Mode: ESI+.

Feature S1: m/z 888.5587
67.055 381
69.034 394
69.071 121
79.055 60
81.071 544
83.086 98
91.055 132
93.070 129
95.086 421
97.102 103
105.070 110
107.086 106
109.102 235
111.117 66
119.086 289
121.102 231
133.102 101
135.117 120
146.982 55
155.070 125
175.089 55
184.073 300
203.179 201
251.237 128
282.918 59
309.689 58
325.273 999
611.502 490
Small ions: 135.117 C10H15+, 133.102 C10H13+, 121.102 C9H13+, 119.086 C9H11+, 111.117 C8H15+, 109.102 C8H13+, 107.086 C8H11+, 105.070 C8H9+, 97.102 C7H13+, 95.086 C7H11+, 93.070 C7H9+, 91.055 C7H7+, 83.086 C6H11+, 81.071 C6H9+, 79.055 C6H7+, 69.071 C5H9+, 69.034 C4H5O+. Elutes at 16.7 min. CE 30.

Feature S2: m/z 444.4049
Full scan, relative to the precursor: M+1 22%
57.071 241 C4H9+
60.082 146
69.071 191 C5H9+
69.083 123
71.086 155 C5H11+
74.097 195
81.071 130 C6H9+
83.086 209 C6H11+
85.102 235 C6H13+
88.113 274
95.086 256 C7H11+
97.065 55 C6H9O+
97.102 135 C7H13+
102.128 999
107.086 77 C8H11+
109.102 236 C8H13+
111.081 72 C7H11O+
111.117 76 C8H15+
121.102 186 C9H13+
123.117 93 C9H15+
125.096 80 C8H13O+
135.117 173 C10H15+
139.112 101 C9H15O+
149.132 64 C11H17+
183.174 94 C12H23O+
191.179 367 C14H23+
201.185 218 C12H25O2+
209.190 297 C14H25O+
Tentative composition C26H54NO4+. (p = 0.80). Elutes at 16.8 min. CE 30.

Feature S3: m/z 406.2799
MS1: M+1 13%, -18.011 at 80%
60.082 111 C3H10N+
74.097 61 C4H12N+
85.102 94 C6H13+
88.113 170 C5H14N+
97.065 24
102.128 999 C6H16N+
Tentative composition C20H40NO7+. This ion alone may not settle the call. (p = 0.71). Elutes at 16.9 min. CE 30.

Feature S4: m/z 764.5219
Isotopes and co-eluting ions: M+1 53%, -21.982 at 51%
55.055 29
67.055 85 C5H7+
69.071 62 C5H9+
79.055 45 C6H7+
81.071 109 C6H9+
83.086 51 C6H11+
86.097 63 C5H12N+
91.055 60 C7H7+
93.070 55 C7H9+
95.086 95 C7H11+
97.102 42 C7H13+
105.070 34
107.086 36
109.102 41 C8H13+
111.117 21
117.070 27
119.086 36
121.101 67 C9H13+
123.117 23
125.000 25
131.086 45 C10H11+
133.101 23
135.117 52 C10H15+
145.101 21
149.133 23
184.073 999 C5H15NO4P+
237.221 29
623.503 98 C41H67O4+ (loss of C2H8NO4P)
Tentative composition C43H75NO8P+. The call may need more than this one scan. (p = 0.72). Elutes at 17.1 min. CE 30.

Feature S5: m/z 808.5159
57.071 40
67.055 34
71.086 35
79.055 26
81.071 46 C6H9+
83.086 22
85.102 31
86.097 78 C5H12N+
91.055 36
93.070 30
95.086 49 C7H11+
109.102 21
125.000 20
131.086 24
184.073 999 C5H15NO4P+
185.077 210
186.078 66
623.503 29
Probably PS 38:6, C44H74NO10P, as [M+H]+. (p = 0.87) The spectrum may be mixed. Elutes at 17.1 min. CE 30.

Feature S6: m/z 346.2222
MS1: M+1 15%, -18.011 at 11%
60.082 274
74.097 463
85.102 91 C6H13+
88.113 181
97.065 73 C6H9O+
98.985 34
99.045 61 C5H7O2+
101.060 42 C5H9O2+
102.128 999
111.081 36
113.060 69 C6H9O2+
123.081 36
125.060 26
Tentative composition C17H32NO6+. (p = 0.89). Elutes at 17.2 min. CE 30.

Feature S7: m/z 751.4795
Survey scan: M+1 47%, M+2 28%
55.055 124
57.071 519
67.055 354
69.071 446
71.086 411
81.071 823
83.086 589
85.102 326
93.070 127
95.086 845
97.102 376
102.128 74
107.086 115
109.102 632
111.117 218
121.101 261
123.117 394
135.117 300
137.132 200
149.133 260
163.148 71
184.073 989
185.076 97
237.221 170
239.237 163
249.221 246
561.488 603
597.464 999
Small ions: 163.148 C12H19+, 149.133 C11H17+, 137.132 C10H17+, 135.117 C10H15+, 123.117 C9H15+, 121.101 C9H13+, 111.117 C8H15+, 109.102 C8H13+, 107.086 C8H11+, 102.128 C6H16N+, 97.102 C7H13+, 95.086 C7H11+, 93.070 C7H9+, 85.102 C6H13+, 83.086 C6H11+, 81.071 C6H9+, 71.086 C5H11+, 69.071 C5H9+, 67.055 C5H7+, 55.055 C4H7+. Tentative formulas, best first: C45H67O9+ 0.34. Elutes at 17.2 min. CE 30.

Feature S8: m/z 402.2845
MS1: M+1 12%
60.082 102 C3H10N+
74.097 108 C4H12N+
85.102 74 C6H13+
88.113 156 C5H14N+
102.128 999 C6H16N+
Tentative composition C21H40NO6+. (p = 0.72). Elutes at 17.3 min. CE 30.

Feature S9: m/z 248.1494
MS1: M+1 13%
55.055 241 C4H7+ (loss of C7H15NO5)
57.034 410 C3H5O+ (loss of C8H17NO4)
59.050 755 C3H7O+ (loss of C8H15NO4)
60.082 553
61.029 138 C2H5O2+ (loss of C9H17NO3)
71.050 809 C4H7O+ (loss of C7H15NO4)
74.097 922
85.065 345 C5H9O+ (loss of C6H13NO4)
95.086 90 C7H11+ (loss of C4H11NO5)
97.065 484 C6H9O+ (loss of C5H13NO4)
99.045 723 C5H7O2+ (loss of C6H15NO3)
101.060 999 C5H9O2+ (loss of C6H13NO3)
111.044 310 C6H7O2+ (loss of C5H15NO3)
111.081 294 C7H11O+ (loss of C4H11NO4)
113.060 687 C6H9O2+ (loss of C5H13NO3)
114.068 91
121.101 250 C9H13+ (loss of C2H9NO5)
123.081 536 C8H11O+ (loss of C3H11NO4)
129.091 149 C7H13O2+ (loss of C4H9NO3)
131.070 211 C6H11O3+ (loss of C5H11NO2)
137.096 103 C9H13O+ (loss of C2H9NO4)
139.075 95 C8H11O2+ (loss of C3H11NO3)
153.091 260 C9H13O2+ (loss of C2H9NO3)
155.107 133 C9H15O2+ (loss of C2H7NO3)
171.065 445 C8H11O4+ (loss of C3H11NO)
171.102 125 C9H15O3+ (loss of C2H7NO2)
213.112 92 C11H17O4+ (loss of H2O + NH3)
225.043 86
Tentative composition C11H22NO5+. (p = 0.87). Elutes at 17.3 min. CE 30.

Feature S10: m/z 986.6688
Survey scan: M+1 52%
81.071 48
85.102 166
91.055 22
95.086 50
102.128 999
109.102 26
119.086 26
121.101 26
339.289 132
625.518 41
Small ions: 102.128 C6H16N+, 85.102 C6H13+. Elutes at 17.4 min. CE 30.

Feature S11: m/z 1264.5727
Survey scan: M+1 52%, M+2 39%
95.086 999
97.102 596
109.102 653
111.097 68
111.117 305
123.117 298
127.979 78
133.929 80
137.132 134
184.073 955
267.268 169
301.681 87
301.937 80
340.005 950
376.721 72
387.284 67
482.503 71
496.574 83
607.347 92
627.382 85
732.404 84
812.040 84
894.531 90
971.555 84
Small ions: 137.132 C10H17+, 123.117 C9H15+, 111.117 C8H15+, 109.102 C8H13+, 97.102 C7H13+, 95.086 C7H11+. Elutes at 17.5 min. CE 30.

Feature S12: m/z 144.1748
53.003 7
57.071 31 C4H9+ (loss of C5H13N)
58.066 6
60.082 212 C3H10N+ (loss of C6H12)
72.081 11 C4H10N+ (loss of C5H12)
74.097 6
81.071 6
85.102 169 C6H13+ (loss of C3H9N)
86.097 21 C5H12N+ (loss of C4H10)
102.128 14 C6H16N+ (loss of C3H6)
121.966 18
144.175 999 precursor
Tentative composition C9H22N+. The call may need more than this one scan. (p = 0.84). Elutes at 17.6 min. CE 30.

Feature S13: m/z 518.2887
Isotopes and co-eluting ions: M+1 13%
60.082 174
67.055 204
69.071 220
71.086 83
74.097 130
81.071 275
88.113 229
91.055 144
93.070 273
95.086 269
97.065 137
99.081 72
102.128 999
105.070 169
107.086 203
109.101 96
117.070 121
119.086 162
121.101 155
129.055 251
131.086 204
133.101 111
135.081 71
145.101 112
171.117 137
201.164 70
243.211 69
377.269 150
Losses from the precursor: C2H8NO4P to 377.269. Small ions: 171.117 C13H15+, 145.101 C11H13+, 135.081 C9H11O+, 133.101 C10H13+, 131.086 C10H11+, 129.055 C6H9O3+, 121.101 C9H13+, 119.086 C9H11+, 117.070 C9H9+, 109.101 C8H13+, 107.086 C8H11+, 105.070 C8H9+, 102.128 C6H16N+, 99.081 C6H11O+, 97.065 C6H9O+, 95.086 C7H11+, 93.070 C7H9+, 91.055 C7H7+, 88.113 C5H14N+, 81.071 C6H9+, 74.097 C4H12N+, 69.071 C5H9+, 67.055 C5H7+. Tentative formulas, best first: C25H45NO8P+ 0.27. Elutes at 17.7 min. CE 30.

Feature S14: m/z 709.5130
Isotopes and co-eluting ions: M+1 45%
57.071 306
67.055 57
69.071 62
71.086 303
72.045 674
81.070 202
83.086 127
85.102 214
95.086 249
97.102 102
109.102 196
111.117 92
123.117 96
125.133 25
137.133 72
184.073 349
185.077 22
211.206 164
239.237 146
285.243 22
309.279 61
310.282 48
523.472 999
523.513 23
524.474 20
Small ions: 137.133 C10H17+, 123.117 C9H15+, 111.117 C8H15+, 109.102 C8H13+, 97.102 C7H13+, 95.086 C7H11+, 85.102 C6H13+, 83.086 C6H11+, 81.070 C6H9+, 72.045 C3H6NO+, 71.086 C5H11+, 69.071 C5H9+, 67.055 C5H7+. Tentative formulas, best first: C36H74N2O9P+ 0.25. Elutes at 17.8 min. CE 30.

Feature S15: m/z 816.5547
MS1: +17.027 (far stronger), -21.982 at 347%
67.055 115 C5H7+
69.071 42 C5H9+
79.055 80 C6H7+
81.071 118 C6H9+
83.086 35
86.097 78 C5H12N+
91.055 105 C7H7+
93.070 154 C7H9+
95.086 95 C7H11+
105.070 56 C8H9+
107.086 72 C8H11+
109.101 44 C8H13+
117.070 42 C9H9+
119.086 69 C9H11+
121.101 75 C9H13+
125.000 25
131.086 77 C10H11+
133.101 40 C10H13+
135.117 42 C10H15+
145.101 34
146.982 23
159.117 31
163.148 22
173.133 25
184.073 999
675.534 74
Tentative composition C45H80NNaO8P+. Likely class: Glycerophospholipids. This ion alone may not settle the call. (p = 0.89). Elutes at 17.8 min. CE 30.

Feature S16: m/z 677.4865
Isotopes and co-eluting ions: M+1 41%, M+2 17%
55.055 22
57.071 471 C4H9+
67.055 91 C5H7+
69.071 149 C5H9+
71.086 519 C5H11+
81.071 268 C6H9+
83.086 240 C6H11+
85.102 342 C6H13+
95.086 488 C7H11+
97.102 172 C7H13+
99.117 34
109.102 302 C8H13+
111.117 108 C8H15+
123.117 195 C9H15+
125.133 34
137.133 97 C10H17+
151.148 31
184.073 373 C5H15NO4P+
185.077 52
193.195 21
194.021 51 C5H9NO5P+
211.206 251 C14H27O+
221.227 25
239.237 158 C16H31O+
285.242 29
313.274 55 C19H37O3+
523.472 999 C33H63O4+ (loss of C2H7N2O4P)
536.476 32
Tentatively the lipid PE 30:2 (C35H66NO8P, [M+NH4]+). (p = 0.58). Elutes at 17.9 min. CE 30.

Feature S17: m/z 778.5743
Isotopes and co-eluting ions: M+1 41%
86.097 70 C5H12N+
125.000 23
184.073 999 C5H15NO4P+
Tentative composition C45H81NO7P+. (p = 0.81). Elutes at 18.0 min. CE 30.

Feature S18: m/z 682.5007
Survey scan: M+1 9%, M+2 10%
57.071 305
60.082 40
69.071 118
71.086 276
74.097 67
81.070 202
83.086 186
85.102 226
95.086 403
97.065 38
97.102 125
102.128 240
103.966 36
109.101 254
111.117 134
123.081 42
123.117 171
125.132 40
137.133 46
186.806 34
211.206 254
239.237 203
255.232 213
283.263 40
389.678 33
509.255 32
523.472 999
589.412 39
Small ions: 123.117 C9H15+, 111.117 C8H15+, 109.101 C8H13+, 102.128 C6H16N+, 97.102 C7H13+, 95.086 C7H11+, 85.102 C6H13+, 83.086 C6H11+, 81.070 C6H9+, 74.097 C4H12N+, 71.086 C5H11+, 69.071 C5H9+. Elutes at 18.0 min. CE 30.

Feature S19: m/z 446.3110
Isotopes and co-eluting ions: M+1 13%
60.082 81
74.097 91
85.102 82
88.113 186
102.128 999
Tentative formulas, best first: C23H44NO7+ 0.88. If C23H44NO7+: peaks explained: 102.128 C6H16N+, 88.113 C5H14N+, 85.102 C6H13+, 74.097 C4H12N+, 60.082 C3H10N+. Elutes at 18.1 min. CE 30.

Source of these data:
Species: Homo sapiens
Instrument: Thermo Q Exactive Orbitrap
Extract: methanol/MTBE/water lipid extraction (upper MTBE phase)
Strain: MiaPaCa-2
Material: pancreatic cancer cells
Run details: chromatography: Reversed phase; Cadenza CD-C18 HPLC column (3.0 μm) 2.0 mm i.d. x 150 mm length (Imtakt, CD025)
Project: The effects of cystine limitation stress adaptation (CLSA) to lipidomics changes in pancreatic cancer cells
Accession: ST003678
